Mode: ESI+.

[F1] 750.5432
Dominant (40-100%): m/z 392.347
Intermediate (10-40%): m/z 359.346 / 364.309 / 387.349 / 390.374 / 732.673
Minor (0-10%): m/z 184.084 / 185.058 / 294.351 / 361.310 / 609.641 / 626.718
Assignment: Tentative composition C43H77NO7P+. A better scan would help confirm this. RT = 56.8 min

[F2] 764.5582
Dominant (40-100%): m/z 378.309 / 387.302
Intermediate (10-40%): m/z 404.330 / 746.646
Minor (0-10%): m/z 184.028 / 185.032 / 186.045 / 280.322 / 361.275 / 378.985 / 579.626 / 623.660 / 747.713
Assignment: Tentative composition C44H79NO7P+. A better scan would help confirm this. RT = 57.2 min

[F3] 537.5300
Dominant (40-100%): m/z 282.279 [C18H36NO+]
Intermediate (10-40%): m/z 281.295 [C18H37N2+] / 299.306 [C18H39N2O+]
Minor (0-10%): m/z 254.248 [C16H32NO+] / 271.274 / 309.326 / 310.310 [C20H40NO+] / 327.337
Assignment: C34H69N2O2+; most likely C34H68N2O2 as [M+H]+. No structure assigned. Likely class: Fatty Acyls. Estimated probability 0.99. RT = 57.2 min.
Candidates for C34H68N2O2 [M+H]+, with the chance of each: N-[2-(hexadecanoylamino)ethyl]hexadecanamide, CCCCCCCCCCCCCCCC(=O)NCCNC(=O)CCCCCCCCCCCCCCC: 30% | CCCCCCCCCCCCCCCCCC(=O)NCCNC(=O)CCCCCCCCCCCCC (in silico): 4% | none of these: 66%

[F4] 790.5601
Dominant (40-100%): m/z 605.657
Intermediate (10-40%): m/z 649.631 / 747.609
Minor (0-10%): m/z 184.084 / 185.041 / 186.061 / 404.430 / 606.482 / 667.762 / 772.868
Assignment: Tentative composition C42H81NO10P+. A better scan would help confirm this. Some main peaks are unassigned, so the spectrum may be mixed. RT = 57.3 min

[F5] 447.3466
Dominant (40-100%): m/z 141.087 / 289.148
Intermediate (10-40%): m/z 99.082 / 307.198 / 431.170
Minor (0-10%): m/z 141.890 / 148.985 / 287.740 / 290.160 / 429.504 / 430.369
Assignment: Tentative composition C28H47O4+. Some main peaks are unassigned, so the spectrum may be mixed. RT = 57.4 min

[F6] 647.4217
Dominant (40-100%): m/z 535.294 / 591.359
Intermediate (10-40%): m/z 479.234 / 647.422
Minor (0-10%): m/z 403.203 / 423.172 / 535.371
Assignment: Mass differences fit C4H8 to 591.359. Candidate ion formulas, none certain: C41H60O4P+ (100% of fragment height). RT = 57.4 min

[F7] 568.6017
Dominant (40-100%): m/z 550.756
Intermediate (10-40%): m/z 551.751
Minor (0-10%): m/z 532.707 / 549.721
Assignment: Tentative composition C37H78NO2+. A better scan would help confirm this. RT = 57.4 min

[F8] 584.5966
Dominant (40-100%): m/z 296.331 [C20H42N+] / 584.597 [C37H78NO3+ precursor]
Intermediate (10-40%): m/z 299.318 / 408.456 [C28H58N+] / 440.446 [C28H58NO2+] / 454.462 [C29H60NO2+] / 468.477 [C30H62NO2+] / 482.493 [C31H64NO2+] / 496.509 [C32H66NO2+] / 510.524 [C33H68NO2+] / 524.540 [C34H70NO2+] / 566.587 [C37H76NO2+]
Minor (0-10%): m/z 284.295 [C18H38NO+] / 422.472 [C29H60N+] / 436.488 [C30H62N+] / 450.504 [C31H64N+] / 464.520 [C32H66N+] / 538.555 [C35H72NO2+]
Assignment: Tentative composition C37H78NO3+. Estimated probability 0.64. RT = 57.5 min

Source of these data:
Organism: Homo sapiens
Instrument: LTQ Orbitrap Velos
Sample: method: lipidomics LC-MS/MS, HSST3 column, positive mode; time: 36 h; material: primary lung fibroblasts; treatment: mock infection (control)
Project: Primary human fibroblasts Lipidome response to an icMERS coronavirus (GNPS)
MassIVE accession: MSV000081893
